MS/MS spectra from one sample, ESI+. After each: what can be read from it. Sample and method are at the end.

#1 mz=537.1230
447.3557;27, 331.0881;22, 313.0749;22, 290.0737;171, 289.0703;999 C15H13O6+
288.0580;202, 287.0551;138 C15H11O6+, 261.0403;22, 195.0316;105, 179.0361;27
171.0307;31, 164.0444;71, 163.0393;327 C9H7O3+, 159.0290;135 C6H7O5+, 153.0184;470 C7H5O4+
145.0515;72, 127.0390;276 C6H7O3+, 109.0286;111 C6H5O2+, 105.0196;85, 99.0451;73 C5H7O2+
97.0286;109 C5H5O2+, 87.0086;92 C3H3O3+, 85.0285;273 C4H5O2+, 81.0342;51 C5H5O+
What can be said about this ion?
Tentatively O=C(O)CC(=O)OCC1OC(Oc2cc(O)c3c(c2)OC(c2ccc(O)c(O)c2)CC3=O)C(O)C(O)C1O or a related isomer (C24H24O14, [M+H]+). Estimated probability 0.53. Retention time: 180 s.
Structure candidates for C24H24O14 [M+H]+, most likely first: O=C(O)CC(=O)OCC1OC(Oc2cc(O)c3c(c2)OC(c2ccc(O)c(O)c2)CC3=O)C(O)C(O)C1O 38%; O=C(O)CC(=O)OCC1OC(Oc2cc(O)cc3c2C(=O)CC(c2ccc(O)c(O)c2)O3)C(O)C(O)C1O (in silico) 6%; none of these 56%

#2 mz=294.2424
294.2422;999 C18H32NO2+ precursor, 277.1527;15, 276.2354;16, 238.1842;15, 204.9362;16
202.1104;15, 185.1561;15, 180.1014;42 C10H14NO2+ (C8H18 lost), 180.0874;14, 173.1344;16
153.0563;29, 152.1452;31, 143.0867;14, 135.1180;23, 133.1018;16 C10H13+ (C8H19NO2 lost)
123.1179;27, 121.9766;14, 121.1022;20 C9H13+ (C9H19NO2 lost), 109.1021;27 C8H13+ (C10H19NO2 lost), 107.0864;26 C8H11+ (C10H21NO2 lost)
97.1021;14 C7H13+ (C11H19NO2 lost), 95.0865;87 C7H11+ (C11H21NO2 lost), 93.0706;29 C7H9+, 90.9776;55, 86.0974;54 C5H12N+
83.0862;19 C6H11+, 81.0708;92 C6H9+, 79.0550;18 C6H7+
What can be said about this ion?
Best ion formula, uncertain: C18H32NO2+. Estimated probability 0.87. Retention time: 224 s.

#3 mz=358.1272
342.1744;49, 250.1455;38, 245.0443;50 C13H9O5+ (C6H11NO lost), 223.0824;49, 222.0763;282 C11H12NO4+ (C8H8O2 lost)
213.1634;50, 196.0992;58, 185.1674;215, 179.0725;87, 164.0443;59
163.0390;999 C9H7O3+ (C10H13NO3 lost), 146.1187;55, 145.0296;53, 137.0251;186, 136.0772;77
135.0459;42, 123.1185;38, 86.0965;274 C5H12N+, 85.0292;170 C4H5O2+
Annotation?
Best ion formula, uncertain: C19H20NO6+. A better scan would help confirm this. Estimated probability 0.89. Retention time: 180 s.
Structure candidates for C19H19NO6 [M+H]+, most likely first: O=C(O)COc1ccc(CCNC(=O)C=Cc2ccc(O)c(O)c2)cc1 13%; none of these 87%

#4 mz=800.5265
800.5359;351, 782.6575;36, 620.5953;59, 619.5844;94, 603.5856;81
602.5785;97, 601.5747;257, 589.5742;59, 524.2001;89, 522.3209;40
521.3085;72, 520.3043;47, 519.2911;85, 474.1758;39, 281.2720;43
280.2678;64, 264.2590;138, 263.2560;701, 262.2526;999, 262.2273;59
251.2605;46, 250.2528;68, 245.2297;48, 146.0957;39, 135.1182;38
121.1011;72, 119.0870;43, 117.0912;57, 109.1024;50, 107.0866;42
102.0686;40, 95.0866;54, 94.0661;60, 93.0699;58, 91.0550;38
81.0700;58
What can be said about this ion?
Small ions: 121.1011 C9H13+, 117.0912 C6H13O2+, 93.0699 C7H9+, 81.0700 C6H9+. Retention time: 389 s.

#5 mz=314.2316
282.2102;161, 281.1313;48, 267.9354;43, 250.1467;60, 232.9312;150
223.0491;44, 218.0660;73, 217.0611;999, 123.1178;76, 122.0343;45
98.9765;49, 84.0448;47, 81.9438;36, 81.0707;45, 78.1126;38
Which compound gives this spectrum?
Best ion formula, uncertain: C17H32NO4+. A better scan would help confirm this. Some main peaks are unassigned, so the spectrum may be mixed. Retention time: 181 s.

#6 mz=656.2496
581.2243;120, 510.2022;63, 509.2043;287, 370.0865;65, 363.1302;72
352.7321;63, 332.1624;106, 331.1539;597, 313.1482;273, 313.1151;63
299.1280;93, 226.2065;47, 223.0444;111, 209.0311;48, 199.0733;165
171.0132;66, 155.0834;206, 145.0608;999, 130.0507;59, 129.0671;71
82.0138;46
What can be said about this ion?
Small ions: 145.0608 C5H9N2O3+, 130.0507 C5H8NO3+. Retention time: 194 s.

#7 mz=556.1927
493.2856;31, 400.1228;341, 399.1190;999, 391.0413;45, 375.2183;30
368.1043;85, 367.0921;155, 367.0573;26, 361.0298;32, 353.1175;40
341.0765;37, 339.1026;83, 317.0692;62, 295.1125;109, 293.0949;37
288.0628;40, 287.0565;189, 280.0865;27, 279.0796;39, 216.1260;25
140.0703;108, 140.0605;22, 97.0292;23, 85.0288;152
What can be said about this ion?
Small ions: 85.0288 C4H5O2+. Candidate ion formulas, none certain: C27H30N3O10+ 0.08. Retention time: 163 s.

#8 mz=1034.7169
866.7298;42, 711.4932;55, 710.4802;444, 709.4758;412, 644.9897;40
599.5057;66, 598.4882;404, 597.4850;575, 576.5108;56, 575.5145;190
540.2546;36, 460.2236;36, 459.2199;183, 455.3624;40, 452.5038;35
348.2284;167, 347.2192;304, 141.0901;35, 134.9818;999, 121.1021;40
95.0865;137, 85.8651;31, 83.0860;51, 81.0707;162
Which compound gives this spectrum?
Small ions: 83.0860 C6H11+, 81.0707 C6H9+. Retention time: 402 s.

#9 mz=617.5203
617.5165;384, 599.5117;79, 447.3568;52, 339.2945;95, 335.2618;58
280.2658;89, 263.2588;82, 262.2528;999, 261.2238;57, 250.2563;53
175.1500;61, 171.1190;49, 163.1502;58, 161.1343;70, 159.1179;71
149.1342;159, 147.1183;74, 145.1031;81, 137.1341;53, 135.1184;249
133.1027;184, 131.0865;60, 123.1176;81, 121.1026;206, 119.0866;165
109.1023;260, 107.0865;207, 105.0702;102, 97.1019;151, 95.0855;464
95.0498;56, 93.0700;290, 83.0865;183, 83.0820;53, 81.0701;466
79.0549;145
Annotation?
Small ions: 131.0865 C10H11+, 123.1176 C9H15+, 107.0865 C8H11+, 105.0702 C8H9+, 97.1019 C7H13+, 95.0855 C7H11+, 95.0498 C6H7O+, 93.0700 C7H9+, 81.0701 C6H9+, 79.0549 C6H7+. Retention time: 388 s.

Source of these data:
Organism: Zea mays with Bacillus subtilis
Acquired on: Q-Exactive
Preparation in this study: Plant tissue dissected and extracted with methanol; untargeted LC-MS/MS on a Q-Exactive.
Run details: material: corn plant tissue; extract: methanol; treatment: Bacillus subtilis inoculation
Data set: Corn-Bacillus Interaction V
